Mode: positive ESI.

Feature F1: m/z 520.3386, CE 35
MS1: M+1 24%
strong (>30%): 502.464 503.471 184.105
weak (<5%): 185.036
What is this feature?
Best ion formula, uncertain: C26H51NO7P+. A better scan would help confirm this. Much of the strong signal is not assigned to this ion. It comes off at 83.0 min.

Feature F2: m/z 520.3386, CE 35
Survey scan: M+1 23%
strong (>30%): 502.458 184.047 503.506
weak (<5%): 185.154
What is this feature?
Best ion formula, uncertain: C26H51NO7P+. A better scan would help confirm this. Much of the strong signal is not assigned to this ion. It comes off at 83.1 min.

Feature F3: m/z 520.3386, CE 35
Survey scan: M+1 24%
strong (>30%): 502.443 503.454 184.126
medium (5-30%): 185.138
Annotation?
Best ion formula, uncertain: C26H51NO7P+. A better scan would help confirm this. Much of the strong signal is not assigned to this ion. It comes off at 83.1 min.

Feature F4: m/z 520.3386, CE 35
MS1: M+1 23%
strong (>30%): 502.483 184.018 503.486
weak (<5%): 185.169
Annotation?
Best ion formula, uncertain: C26H51NO7P+. A better scan would help confirm this. Much of the strong signal is not assigned to this ion. It comes off at 83.1 min.

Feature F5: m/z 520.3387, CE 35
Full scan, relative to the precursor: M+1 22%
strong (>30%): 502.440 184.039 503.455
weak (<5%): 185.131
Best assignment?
Best ion formula, uncertain: C26H51NO7P+. A better scan would help confirm this. Much of the strong signal is not assigned to this ion. It comes off at 83.1 min.

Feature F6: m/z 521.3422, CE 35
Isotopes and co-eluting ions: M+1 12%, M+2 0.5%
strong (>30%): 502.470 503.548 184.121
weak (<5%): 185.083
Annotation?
Best ion formula, uncertain: C26H51NO7P+. What was isolated is the M+1 isotope of that ion. It comes off at 83.2 min.

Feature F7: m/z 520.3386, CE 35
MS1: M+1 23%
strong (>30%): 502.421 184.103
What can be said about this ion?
Best ion formula, uncertain: C26H51NO7P+. A better scan would help confirm this. Much of the strong signal is not assigned to this ion. It comes off at 83.2 min.

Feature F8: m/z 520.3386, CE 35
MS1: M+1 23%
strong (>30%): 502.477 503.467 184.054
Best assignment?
Best ion formula, uncertain: C26H51NO7P+. A better scan would help confirm this. Much of the strong signal is not assigned to this ion. It comes off at 83.2 min.

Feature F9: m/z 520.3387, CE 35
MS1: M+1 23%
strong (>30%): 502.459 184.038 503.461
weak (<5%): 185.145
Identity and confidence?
Best ion formula, uncertain: C26H51NO7P+. A better scan would help confirm this. Much of the strong signal is not assigned to this ion. It comes off at 83.2 min.

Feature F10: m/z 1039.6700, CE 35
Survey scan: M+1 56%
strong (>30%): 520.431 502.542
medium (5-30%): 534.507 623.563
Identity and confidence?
Best ion formula, uncertain: C52H101N2O14P2+. Another ion of the same compound would help confirm this. Much of the strong signal is not assigned to this ion. It comes off at 83.2 min.

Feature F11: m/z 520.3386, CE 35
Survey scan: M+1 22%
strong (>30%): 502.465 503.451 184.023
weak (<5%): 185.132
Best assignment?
Best ion formula, uncertain: C26H51NO7P+. A better scan would help confirm this. Much of the strong signal is not assigned to this ion. It comes off at 83.2 min.

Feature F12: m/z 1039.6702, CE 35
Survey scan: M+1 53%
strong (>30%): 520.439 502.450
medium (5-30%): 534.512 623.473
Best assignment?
Best ion formula, uncertain: C52H101N2O14P2+. Another ion of the same compound would help confirm this. Much of the strong signal is not assigned to this ion. It comes off at 83.3 min.

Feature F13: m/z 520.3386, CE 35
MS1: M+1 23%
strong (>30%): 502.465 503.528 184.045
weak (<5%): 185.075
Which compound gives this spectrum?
Best ion formula, uncertain: C26H51NO7P+. A better scan would help confirm this. Much of the strong signal is not assigned to this ion. It comes off at 83.3 min.

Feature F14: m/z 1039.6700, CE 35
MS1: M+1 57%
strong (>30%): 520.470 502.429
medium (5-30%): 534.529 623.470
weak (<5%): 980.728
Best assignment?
Best ion formula, uncertain: C52H101N2O14P2+. Another ion of the same compound would help confirm this. Much of the strong signal is not assigned to this ion. It comes off at 83.3 min.

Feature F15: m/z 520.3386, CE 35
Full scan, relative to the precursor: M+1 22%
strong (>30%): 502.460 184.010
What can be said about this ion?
Best ion formula, uncertain: C26H51NO7P+. A better scan would help confirm this. Much of the strong signal is not assigned to this ion. It comes off at 83.3 min.

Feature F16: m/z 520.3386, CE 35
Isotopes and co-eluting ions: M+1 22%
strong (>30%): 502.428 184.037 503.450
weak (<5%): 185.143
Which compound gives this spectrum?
Best ion formula, uncertain: C26H51NO7P+. A better scan would help confirm this. Much of the strong signal is not assigned to this ion. It comes off at 83.3 min.

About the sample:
Listed for the study as a whole: Petroselinum crispum, blank sample
MS platform: LTQ-FT (Thermo Fisher Scientific)
This injection: tissue: root; organism: Petroselinum crispum; treatment: cultivation shelf grown; cultivar: Paramount
Data set: LC-MS analysis of parsley
